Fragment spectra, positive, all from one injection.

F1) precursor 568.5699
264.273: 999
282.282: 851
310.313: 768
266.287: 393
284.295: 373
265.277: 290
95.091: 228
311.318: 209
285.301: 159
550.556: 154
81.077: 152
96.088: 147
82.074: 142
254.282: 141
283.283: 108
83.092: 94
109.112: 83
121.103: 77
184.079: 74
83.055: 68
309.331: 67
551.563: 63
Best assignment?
Ion formula C36H74NO3+; adduct and structure open. Elutes at 6.7 min.

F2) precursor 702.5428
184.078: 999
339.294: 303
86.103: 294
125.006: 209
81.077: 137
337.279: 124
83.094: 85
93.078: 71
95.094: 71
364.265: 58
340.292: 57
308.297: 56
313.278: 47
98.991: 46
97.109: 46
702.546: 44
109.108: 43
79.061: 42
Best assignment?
Ion formula probably C39H77NO7P+. Elutes at 6.7 min.
Fragment ions: 184.078: C12H10NO+ | 308.297: C20H38NO+ | 702.546: precursor

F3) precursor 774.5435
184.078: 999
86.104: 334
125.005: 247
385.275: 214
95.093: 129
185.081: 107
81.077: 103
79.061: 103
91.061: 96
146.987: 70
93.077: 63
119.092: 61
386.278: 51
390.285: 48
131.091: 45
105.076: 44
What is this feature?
Ion formula probably C45H77NO7P+. Class: Glycerophospholipids. A better scan would help confirm this. Estimated probability 0.84. Elutes at 5.7 min.
Fragment ions: 184.078: C12H10NO+

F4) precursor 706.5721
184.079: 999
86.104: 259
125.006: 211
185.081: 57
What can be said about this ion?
Ion formula probably C39H81NO7P+. A better scan would help confirm this. Much of the strong signal is not assigned to this ion. Elutes at 6.2 min.

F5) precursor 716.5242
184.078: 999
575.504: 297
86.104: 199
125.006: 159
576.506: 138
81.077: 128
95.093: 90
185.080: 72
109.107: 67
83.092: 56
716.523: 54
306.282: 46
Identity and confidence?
Ion formula C39H75NO8P+; adduct and structure open. Class: Glycerophospholipids. A better scan would help confirm this. Estimated probability 0.98. Elutes at 5.6 min.
Fragment ions: 184.078: C12H10NO+ | 306.282: C20H36NO+ | 575.504: C37H67O4+ | 716.523: precursor

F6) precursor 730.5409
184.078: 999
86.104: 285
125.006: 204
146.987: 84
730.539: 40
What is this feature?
Likely formula C40H76NO8P ([M+H]+, ion C40H77NO8P+). Estimated probability 0.95. Elutes at 5.4 min.
Fragment ions: 184.078: C12H10NO+ | 730.539: precursor

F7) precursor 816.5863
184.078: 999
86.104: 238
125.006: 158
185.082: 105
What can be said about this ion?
Ion formula probably C48H83NO7P+. This ion alone may not settle the call. Estimated probability 0.73. Elutes at 6.5 min.
Fragment ions: 184.078: C12H10NO+

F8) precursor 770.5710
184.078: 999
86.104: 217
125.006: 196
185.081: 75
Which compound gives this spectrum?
Likely formula C43H80NO8P ([M+H]+, ion C43H81NO8P+). A better scan would help confirm this. Estimated probability 0.91. Elutes at 5.5 min.
Fragment ions: 184.078: C12H10NO+

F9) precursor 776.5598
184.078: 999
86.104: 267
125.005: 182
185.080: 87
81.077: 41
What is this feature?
Likely formula C45H78NO7P ([M+H]+, ion C45H79NO7P+). A better scan would help confirm this. Estimated probability 0.70. Elutes at 6.0 min.
Fragment ions: 184.078: C12H10NO+

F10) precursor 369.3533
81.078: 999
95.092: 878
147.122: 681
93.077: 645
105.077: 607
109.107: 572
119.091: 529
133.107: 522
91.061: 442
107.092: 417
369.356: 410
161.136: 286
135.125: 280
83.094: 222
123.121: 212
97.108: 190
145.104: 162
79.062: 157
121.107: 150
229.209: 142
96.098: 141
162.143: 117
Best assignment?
Ion formula C27H45+; adduct and structure open. A better scan would help confirm this. Much of the strong signal is not assigned to this ion. Elutes at 5.5 min.

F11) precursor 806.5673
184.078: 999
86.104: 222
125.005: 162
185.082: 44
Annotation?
Likely the lipid PC 38:6 (C46H80NO8P, [M+H]+). Estimated probability 0.82. Elutes at 5.9 min.
Fragment ions: 184.078: C12H10NO+

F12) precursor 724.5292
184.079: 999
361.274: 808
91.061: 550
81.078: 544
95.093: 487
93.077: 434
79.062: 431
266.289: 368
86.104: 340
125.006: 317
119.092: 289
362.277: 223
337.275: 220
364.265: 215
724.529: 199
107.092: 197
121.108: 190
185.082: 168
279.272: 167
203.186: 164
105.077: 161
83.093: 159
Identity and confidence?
Ion formula C41H75NO7P+; adduct and structure open. Much of the strong signal is not assigned to this ion. Elutes at 6.2 min.

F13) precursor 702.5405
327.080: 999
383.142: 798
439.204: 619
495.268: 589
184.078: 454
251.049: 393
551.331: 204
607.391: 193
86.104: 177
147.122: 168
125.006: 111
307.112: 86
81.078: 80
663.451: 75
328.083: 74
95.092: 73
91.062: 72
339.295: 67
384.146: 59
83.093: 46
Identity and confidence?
Ion formula probably C39H77NO7P+. Elutes at 7.0 min.

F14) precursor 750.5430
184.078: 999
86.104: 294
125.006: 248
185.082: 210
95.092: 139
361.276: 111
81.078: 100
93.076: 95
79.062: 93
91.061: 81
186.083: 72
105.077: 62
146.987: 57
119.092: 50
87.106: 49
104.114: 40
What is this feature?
Ion formula probably C43H77NO7P+. Estimated probability 0.75. Elutes at 6.0 min.
Fragment ions: 184.078: C12H10NO+ | 361.276: C23H37O3+

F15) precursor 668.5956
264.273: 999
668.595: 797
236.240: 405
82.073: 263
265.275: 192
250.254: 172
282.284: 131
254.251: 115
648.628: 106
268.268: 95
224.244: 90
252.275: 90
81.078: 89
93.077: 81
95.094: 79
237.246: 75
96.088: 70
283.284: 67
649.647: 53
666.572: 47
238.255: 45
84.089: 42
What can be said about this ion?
Ion formula probably C42H79NNaO3+. This ion alone may not settle the call. Elutes at 6.8 min.

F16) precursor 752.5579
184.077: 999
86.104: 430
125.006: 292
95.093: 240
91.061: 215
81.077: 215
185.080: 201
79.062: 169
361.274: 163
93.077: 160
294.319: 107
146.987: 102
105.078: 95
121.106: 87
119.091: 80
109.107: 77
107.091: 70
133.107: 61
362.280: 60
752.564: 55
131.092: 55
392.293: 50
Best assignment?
Likely formula C43H78NO7P ([M+H]+, ion C43H79NO7P+). Elutes at 6.9 min.

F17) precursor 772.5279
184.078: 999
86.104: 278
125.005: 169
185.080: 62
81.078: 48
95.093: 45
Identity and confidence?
Ion formula probably C45H75NO7P+. This ion alone may not settle the call. Estimated probability 0.65. Elutes at 5.3 min.
Fragment ions: 184.078: C12H10NO+

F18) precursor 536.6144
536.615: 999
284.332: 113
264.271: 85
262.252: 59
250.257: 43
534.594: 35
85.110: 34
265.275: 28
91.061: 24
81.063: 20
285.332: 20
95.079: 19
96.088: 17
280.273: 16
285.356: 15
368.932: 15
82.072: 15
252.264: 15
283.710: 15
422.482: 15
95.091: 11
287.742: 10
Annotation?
Ion formula probably C37H78N+. A better scan would help confirm this. Elutes at 5.7 min.

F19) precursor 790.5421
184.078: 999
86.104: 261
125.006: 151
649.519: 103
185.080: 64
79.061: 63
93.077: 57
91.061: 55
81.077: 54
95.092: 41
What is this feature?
Ion formula probably C45H77NO8P+. Estimated probability 0.82. Elutes at 5.4 min.
Fragment ions: 184.078: C12H10NO+

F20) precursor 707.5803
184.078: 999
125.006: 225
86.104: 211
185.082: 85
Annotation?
Likely the lipid PC O-31:0 (C39H80NO7P, [M+H]+). The selected precursor is its M+1 isotope peak. Estimated probability 0.74. Elutes at 6.3 min.

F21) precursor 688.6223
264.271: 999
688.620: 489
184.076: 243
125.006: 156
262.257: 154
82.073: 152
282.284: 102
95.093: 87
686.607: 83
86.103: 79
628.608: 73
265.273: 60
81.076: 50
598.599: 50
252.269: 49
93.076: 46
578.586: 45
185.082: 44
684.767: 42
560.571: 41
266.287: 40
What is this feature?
Likely the lipid Cer 42:1;O3 (C42H83NO4, [M+Na]+). This ion alone may not settle the call. Estimated probability 0.70. Elutes at 6.8 min.
Fragment ions: 252.269: C17H34N+ | 262.257: C18H32N+ | 264.271: C18H34N+ | 266.287: C18H36N+ | 578.586: C38H76NO2+ | 598.599: C41H76NO+ loss of CH7NaO3 | 688.620: precursor

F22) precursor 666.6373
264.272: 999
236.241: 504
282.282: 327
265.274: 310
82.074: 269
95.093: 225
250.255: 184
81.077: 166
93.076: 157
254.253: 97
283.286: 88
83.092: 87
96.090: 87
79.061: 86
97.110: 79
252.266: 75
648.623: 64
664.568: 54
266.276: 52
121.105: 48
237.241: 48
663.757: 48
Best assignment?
Likely the lipid Cer 42:1;O3 (C42H83NO4, [M+H]+). Elutes at 6.8 min.

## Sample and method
Sample origin: Mus musculus
Acquired on: impact
Treatment: Leishmania major infection
Extract: organic (dichloromethane:methanol 3:1)
Material: ear tissue, lesion site or matched center
Time: 8 weeks post-infection
Study: Leishmania major ear infection Apr 2017
MassIVE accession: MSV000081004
